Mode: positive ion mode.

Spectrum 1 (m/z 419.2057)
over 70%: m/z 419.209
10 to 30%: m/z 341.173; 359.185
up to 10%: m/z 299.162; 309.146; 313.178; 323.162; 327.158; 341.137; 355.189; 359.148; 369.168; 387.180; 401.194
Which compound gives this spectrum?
Tentative formulas, best first: C24H27N4O3+, score 0.11. Precursor loses H2O to 401.194, CH4O to 387.180, CH2O2 + H2O to 355.189. tR 8.3 min.

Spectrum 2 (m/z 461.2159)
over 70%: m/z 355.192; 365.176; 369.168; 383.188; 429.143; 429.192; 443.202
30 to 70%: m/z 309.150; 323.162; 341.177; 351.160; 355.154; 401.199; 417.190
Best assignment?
Ion formula C25H33O8+; adduct and structure open. This scan alone may not settle the call. tR 7.8 min.

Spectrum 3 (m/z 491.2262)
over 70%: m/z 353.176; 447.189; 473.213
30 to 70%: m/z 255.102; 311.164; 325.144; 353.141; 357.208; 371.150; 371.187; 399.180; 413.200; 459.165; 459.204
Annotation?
Ion formula probably C26H35O9+. This scan alone may not settle the call. tR 7.7 min.

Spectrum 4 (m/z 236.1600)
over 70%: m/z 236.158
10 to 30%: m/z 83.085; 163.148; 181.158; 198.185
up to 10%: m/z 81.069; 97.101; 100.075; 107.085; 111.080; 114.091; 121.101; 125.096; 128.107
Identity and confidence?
By mass alone: 163.148 C12H19+, 128.107 C7H14NO+, 125.096 C8H13O+, 114.091 C6H12NO+, 111.080 C7H11O+, 100.075 C5H10NO+, 97.101 C7H13+, 83.085 C6H11+, 81.069 C6H9+. tR 8.8 min.

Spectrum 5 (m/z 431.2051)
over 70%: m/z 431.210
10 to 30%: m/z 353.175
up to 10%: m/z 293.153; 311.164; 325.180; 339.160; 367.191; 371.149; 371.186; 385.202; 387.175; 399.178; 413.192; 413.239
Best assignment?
Precursor loses CH4O to 399.178. tR 8.0 min.

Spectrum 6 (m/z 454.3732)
over 70%: m/z 89.059 [C4H9O2+]; 133.085 [C6H13O3+]
10 to 30%: m/z 71.085 [C5H11+]; 85.101 [C6H13+]; 177.111 [C8H17O4+]; 283.174 [C12H27O7+]
up to 10%: m/z 57.069 [C4H9+]; 99.116 [C7H15+]; 107.070 [C4H11O3+]; 130.086; 151.096; 195.122 [C8H19O5+]; 239.149; 243.233
What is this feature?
Tentatively CCCCCCCCCCCOCCOCCOCCOCCOCCOCCO or a related isomer (C23H48O7, [M+NH4]+). tR 9.9 min.
Structure candidates for C23H48O7 [M+NH4]+, most likely first: 65% CCCCCCCCCCCOCCOCCOCCOCCOCCOCCO; 35% something else

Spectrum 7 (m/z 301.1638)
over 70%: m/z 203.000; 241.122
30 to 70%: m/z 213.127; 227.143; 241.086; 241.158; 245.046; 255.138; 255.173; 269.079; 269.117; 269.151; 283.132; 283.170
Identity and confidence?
Ion formula probably C15H25O6+. Another ion of the same compound would help confirm this. tR 8.3 min.

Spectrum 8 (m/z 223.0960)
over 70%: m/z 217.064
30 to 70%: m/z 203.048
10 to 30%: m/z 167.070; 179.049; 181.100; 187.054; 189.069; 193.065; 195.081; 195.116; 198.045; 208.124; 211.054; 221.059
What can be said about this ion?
Ion formula C12H15O4+; adduct and structure open. This scan alone may not settle the call. tR 7.9 min.

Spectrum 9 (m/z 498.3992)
over 70%: m/z 89.059 [C4H9O2+]; 133.085 [C6H13O3+]
10 to 30%: m/z 57.069 [C4H9+]; 71.085 [C5H11+]; 85.101 [C6H13+]; 177.111 [C8H17O4+]
up to 10%: m/z 97.101 [C7H13+]; 99.116 [C7H15+]; 107.070 [C4H11O3+]; 117.090 [C6H13O2+]; 130.086; 155.179 [C11H23+]; 239.148 [C10H23O6+]; 327.200 [C14H31O8+]
Which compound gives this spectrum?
Tentatively CCCCCCCCCCCOCCOCCOCCOCCOCCOCCOCCO or a related isomer (C25H52O8, [M+NH4]+). tR 9.7 min.
Structure candidates for C25H52O8 [M+NH4]+, most likely first: 54% CCCCCCCCCCCOCCOCCOCCOCCOCCOCCOCCO; 46% something else

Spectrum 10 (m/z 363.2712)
over 70%: m/z 111.116 [C8H15+]; 265.161 [C16H25OS+]; 363.271 [C23H39OS+ (precursor)]
10 to 30%: m/z 69.070 [C5H9+]; 167.052 [C9H11OS+]; 181.068 [C10H13OS+]; 195.083 [C11H15OS+]; 209.099 [C12H17OS+]; 251.146 [C15H23OS+]; 293.193 [C18H29OS+]
up to 10%: m/z 71.085 [C5H11+]; 85.101 [C6H13+]; 139.021 [C7H7OS+]; 153.037 [C8H9OS+]
Annotation?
Ion formula probably C23H39OS+. tR 8.4 min.

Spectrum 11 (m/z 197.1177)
over 70%: m/z 141.054 [C7H9O3+]; 197.117 [C11H17O3+ (precursor)]
30 to 70%: m/z 179.106 [C11H15O2+]
10 to 30%: m/z 97.028 [C5H5O2+]; 123.044 [C7H7O2+]
up to 10%: m/z 57.070; 95.049; 99.044 [C5H7O2+]; 113.059; 137.096; 141.091 [C8H13O2+]; 151.111 [C10H15O+]
Annotation?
Likely formula C11H16O3 ([M+H]+, ion C11H17O3+). tR 8.9 min.
Structure candidates for C11H16O3 [M+H]+, most likely first: 7% 5,5-dimethyl-2-(2-oxopropyl)cyclohexane-1,3-dione, CC(=O)CC1C(=O)CC(C)(C)CC1=O; 3% 2-tert-butyl-4,8-dioxatricyclo[4.2.1.03,7]nonan-5-one, CC(C)(C)C1C2CC3C(=O)OC1C3O2; 90% something else

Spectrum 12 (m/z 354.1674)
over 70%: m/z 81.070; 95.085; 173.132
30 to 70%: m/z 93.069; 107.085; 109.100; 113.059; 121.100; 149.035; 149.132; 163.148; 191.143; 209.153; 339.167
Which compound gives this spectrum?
Tentative formulas, best first: C14H29NO7P+, score 0.52. Assuming C14H29NO7P+: peaks explained: 209.153 C13H21O2+, 191.143 C13H19O+, 173.132 C13H17+, 163.148 C12H19+, 149.132 C11H17+, 149.035 C5H10O3P+, 121.100 C9H13+, 113.059 C6H9O2+, 109.100 C8H13+, 107.085 C8H11+, 95.085 C7H11+, 93.069 C7H9+, 81.070 C6H9+. tR 8.6 min.

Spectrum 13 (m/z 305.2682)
over 70%: m/z 89.059
30 to 70%: m/z 151.096 [C6H15O4+]
10 to 30%: m/z 71.085 [C5H11+]; 85.101 [C6H13+]; 107.070 [C4H11O3+]; 133.086
up to 10%: m/z 57.069 [C4H9+]; 99.116; 130.085
Best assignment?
[M+H]+ of C17H36O4; probably 2-[2-(2-undecoxyethoxy)ethoxy]ethanol, CCCCCCCCCCCOCCOCCOCCO or a near isomer. tR 9.9 min.
Structure candidates for C17H36O4 [M+H]+, most likely first: 70% 2-[2-(2-undecoxyethoxy)ethoxy]ethanol, CCCCCCCCCCCOCCOCCOCCO; 4% 2-[2-[2-(2-methyldecoxy)ethoxy]ethoxy]ethanol, CCCCCCCCC(C)COCCOCCOCCO; 26% something else

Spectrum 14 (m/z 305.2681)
over 70%: m/z 89.059
30 to 70%: m/z 71.085 [C5H11+]; 85.101 [C6H13+]; 151.096 [C6H15O4+]
10 to 30%: m/z 57.069 [C4H9+]; 107.070 [C4H11O3+]; 133.086; 247.217; 273.186; 287.201
up to 10%: m/z 130.085; 209.152; 245.153; 287.236
What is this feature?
Tentatively 2-[2-(2-undecoxyethoxy)ethoxy]ethanol, CCCCCCCCCCCOCCOCCOCCO or a related isomer (C17H36O4, [M+H]+). Class: Organooxygen compounds. tR 9.6 min.
Structure candidates for C17H36O4 [M+H]+, most likely first: 68% 2-[2-(2-undecoxyethoxy)ethoxy]ethanol, CCCCCCCCCCCOCCOCCOCCO; 4% 2-[2-[2-(2-methyldecoxy)ethoxy]ethoxy]ethanol, CCCCCCCCC(C)COCCOCCOCCO; 28% something else

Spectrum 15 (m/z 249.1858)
over 70%: m/z 249.184 [C16H25O2+ (precursor)]
10 to 30%: m/z 213.163 [C16H21+]; 231.174 [C16H23O+]
up to 10%: m/z 133.101 [C10H13+]; 147.117 [C11H15+]; 163.148 [C12H19+]; 165.127 [C11H17O+]; 173.132 [C13H17+]; 177.163 [C13H21+]; 189.163 [C14H21+]; 203.179 [C15H23+]; 207.174 [C14H23O+]; 221.132; 221.189 [C15H25O+]
What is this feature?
Likely formula C16H24O2 ([M+H]+, ion C16H25O2+). tR 8.9 min.

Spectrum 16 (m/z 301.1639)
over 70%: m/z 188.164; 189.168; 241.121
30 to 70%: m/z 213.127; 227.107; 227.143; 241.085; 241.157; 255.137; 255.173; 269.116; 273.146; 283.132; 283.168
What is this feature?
Reads as calcium adduct ion (CaC13H29N2OS+). tR 8.1 min.

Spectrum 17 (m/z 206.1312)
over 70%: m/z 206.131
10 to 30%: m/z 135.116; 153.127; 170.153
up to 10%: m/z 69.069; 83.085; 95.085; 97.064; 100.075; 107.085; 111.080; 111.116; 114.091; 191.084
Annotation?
Precursor loses HCl to 170.153. By mass alone: 170.153 C10H20NO+, 153.127 C10H17O+, 135.116 C10H15+, 114.091 C6H12NO+, 111.116 C8H15+, 100.075 C5H10NO+, 83.085 C6H11+, 69.069 C5H9+. tR 7.6 min.

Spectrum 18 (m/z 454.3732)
over 70%: m/z 89.059 [C4H9O2+]; 133.085 [C6H13O3+]
10 to 30%: m/z 71.085 [C5H11+]; 85.101 [C6H13+]; 177.111 [C8H17O4+]; 283.174 [C12H27O7+]
up to 10%: m/z 57.070 [C4H9+]; 73.064 [C4H9O+]; 99.116 [C7H15+]; 107.069 [C4H11O3+]; 117.090 [C6H13O2+]; 130.085; 155.179 [C11H23+]; 243.230 [C15H31O2+]
Identity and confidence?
Tentatively CCCCCCCCCCCOCCOCCOCCOCCOCCOCCO or a related isomer (C23H48O7, [M+NH4]+). tR 9.9 min.
Structure candidates for C23H48O7 [M+NH4]+, most likely first: 65% CCCCCCCCCCCOCCOCCOCCOCCOCCOCCO; 35% something else

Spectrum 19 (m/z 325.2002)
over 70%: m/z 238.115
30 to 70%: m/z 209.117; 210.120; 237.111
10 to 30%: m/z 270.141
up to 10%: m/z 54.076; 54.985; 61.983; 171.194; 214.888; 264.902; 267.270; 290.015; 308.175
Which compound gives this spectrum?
Ion formula probably C18H29O5+. This scan alone may not settle the call. Some main peaks are unassigned, so the spectrum may be mixed. tR 9.2 min.

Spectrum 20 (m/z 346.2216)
over 70%: m/z 113.059 [C6H9O2+]
10 to 30%: m/z 146.081 [C6H12NO3+]; 227.199 [C14H27O2+]; 286.149; 314.143
up to 10%: m/z 264.063; 286.184; 300.166; 300.201; 328.195
Which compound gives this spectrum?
Ion formula probably C17H32NO6+. tR 8.2 min.
Structure candidates for C17H28O6 [M+NH4]+, most likely first: 20% C=CC(=O)OCCCOCC(C)(C)COCCCOC(=O)C=C; 80% something else

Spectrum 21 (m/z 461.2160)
over 70%: m/z 383.184 [C23H27O5+]; 429.193; 443.202
30 to 70%: m/z 281.153 [C19H21O2+]; 313.143 [C19H21O4+]; 323.163 [C21H23O3+]; 337.179 [C22H25O3+]; 341.173 [C21H25O4+]; 351.157 [C22H23O4+]; 355.190 [C22H27O4+]; 387.179 [C22H27O6+]; 401.198; 417.180; 417.226 [C24H33O6+]
Identity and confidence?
Ion formula probably C25H33O8+. tR 7.8 min.

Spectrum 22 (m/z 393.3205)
over 70%: m/z 89.059
30 to 70%: m/z 133.085
10 to 30%: m/z 57.069 [C4H9+]; 71.085 [C5H11+]; 85.101 [C6H13+]
up to 10%: m/z 73.064; 90.062; 107.070 [C4H11O3+]; 130.086; 134.089; 151.096 [C6H15O4+]; 177.111; 195.122 [C8H19O5+]; 239.148 [C10H23O6+]
What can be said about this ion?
Tentatively 2-[2-[2-[2-(2-undecoxyethoxy)ethoxy]ethoxy]ethoxy]ethanol, CCCCCCCCCCCOCCOCCOCCOCCOCCO or a related isomer (C21H44O6, [M+H]+). tR 9.9 min.
Structure candidates for C21H44O6 [M+H]+, most likely first: 70% 2-[2-[2-[2-(2-undecoxyethoxy)ethoxy]ethoxy]ethoxy]ethanol, CCCCCCCCCCCOCCOCCOCCOCCOCCO; 30% something else

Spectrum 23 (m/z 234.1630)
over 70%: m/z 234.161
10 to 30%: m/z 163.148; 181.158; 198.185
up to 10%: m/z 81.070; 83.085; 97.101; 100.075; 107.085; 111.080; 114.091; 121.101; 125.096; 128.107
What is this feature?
Precursor loses HCl to 198.185. By mass alone: 163.148 C12H19+, 128.107 C7H14NO+, 114.091 C6H12NO+, 100.075 C5H10NO+, 97.101 C7H13+, 83.085 C6H11+. tR 8.8 min.

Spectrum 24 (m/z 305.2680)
over 70%: m/z 71.085 [C5H11+]; 85.101 [C6H13+]; 89.059
30 to 70%: m/z 57.069 [C4H9+]; 151.096 [C6H15O4+]
10 to 30%: m/z 107.070 [C4H11O3+]; 133.085
up to 10%: m/z 83.085 [C6H11+]; 97.101 [C7H13+]; 99.116 [C7H15+]; 130.086; 227.146; 245.157; 287.206
Annotation?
Tentatively 2-[2-(2-undecoxyethoxy)ethoxy]ethanol, CCCCCCCCCCCOCCOCCOCCO or a related isomer (C17H36O4, [M+H]+). tR 9.6 min.
Structure candidates for C17H36O4 [M+H]+, most likely first: 70% 2-[2-(2-undecoxyethoxy)ethoxy]ethanol, CCCCCCCCCCCOCCOCCOCCO; 4% 2-[2-[2-(2-methyldecoxy)ethoxy]ethoxy]ethanol, CCCCCCCCC(C)COCCOCCOCCO; 26% something else

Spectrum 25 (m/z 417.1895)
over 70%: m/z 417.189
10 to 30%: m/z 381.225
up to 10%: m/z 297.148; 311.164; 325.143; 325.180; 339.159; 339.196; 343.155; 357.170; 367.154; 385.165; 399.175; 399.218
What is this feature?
Likely formula C23H28O7 ([M+H]+, ion C23H29O7+). tR 7.7 min.

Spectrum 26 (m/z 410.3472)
over 70%: m/z 89.059; 133.085
30 to 70%: m/z 239.148 [C10H23O6+]
10 to 30%: m/z 71.085 [C5H11+]; 85.101 [C6H13+]; 151.096 [C6H15O4+]; 177.111
up to 10%: m/z 57.069 [C4H9+]; 99.116; 107.070 [C4H11O3+]; 130.086; 155.178; 195.122 [C8H19O5+]; 393.319 [C21H45O6+]
Annotation?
Tentatively 2-[2-[2-[2-(2-undecoxyethoxy)ethoxy]ethoxy]ethoxy]ethanol, CCCCCCCCCCCOCCOCCOCCOCCOCCO or a related isomer (C21H44O6, [M+NH4]+). tR 9.9 min.
Structure candidates for C21H44O6 [M+NH4]+, most likely first: 65% 2-[2-[2-[2-(2-undecoxyethoxy)ethoxy]ethoxy]ethoxy]ethanol, CCCCCCCCCCCOCCOCCOCCOCCOCCO; 5% CC(C)CCCCCCCCOCCOCCOCCOCCOCCO; 30% something else

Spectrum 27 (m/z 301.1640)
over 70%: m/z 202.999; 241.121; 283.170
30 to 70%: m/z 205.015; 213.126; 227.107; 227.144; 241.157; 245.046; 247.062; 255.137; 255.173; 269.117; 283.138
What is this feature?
Ion formula probably C15H25O6+. Another ion of the same compound would help confirm this. tR 8.3 min.

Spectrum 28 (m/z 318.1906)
over 70%: m/z 113.059 [C6H9O2+]
up to 10%: m/z 258.119; 276.105; 282.279; 286.147; 290.171; 300.170; 300.203; 300.291
Annotation?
Ion formula probably C15H28NO6+. Another ion of the same compound would help confirm this. tR 8.3 min.

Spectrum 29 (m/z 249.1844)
over 70%: m/z 249.184 [C16H25O2+ (precursor)]
30 to 70%: m/z 193.122 [C12H17O2+ (*c1cc(C(C)=O)cc(C(C)(C)C)c1O)]
up to 10%: m/z 137.059; 205.015
What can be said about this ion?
[M+H]+ of C16H24O2, probably 3',5'-Bis(tert-butyl)-4'-hydroxyacetophenone, CC(=O)c1cc(C(C)(C)C)c(O)c(C(C)(C)C)c1. tR 9.5 min.
Structure candidates for C16H24O2 [M+H]+, most likely first: 85% 3',5'-Bis(tert-butyl)-4'-hydroxyacetophenone, CC(=O)c1cc(C(C)(C)C)c(O)c(C(C)(C)C)c1; 4% 1-(3,5-dibutyl-4-hydroxyphenyl)ethanone, CCCCc1cc(C(C)=O)cc(CCCC)c1O; 11% something else

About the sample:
Source given for the study: environmental samples
Mass spectrometer: Q Exactive
Run details: material: deep seawater dissolved organic matter; setting: GOSHIP cruise, Pacific, deep water (>500 m)
Dataset: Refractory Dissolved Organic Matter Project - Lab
Keywords: dissolved organic matter
Accession: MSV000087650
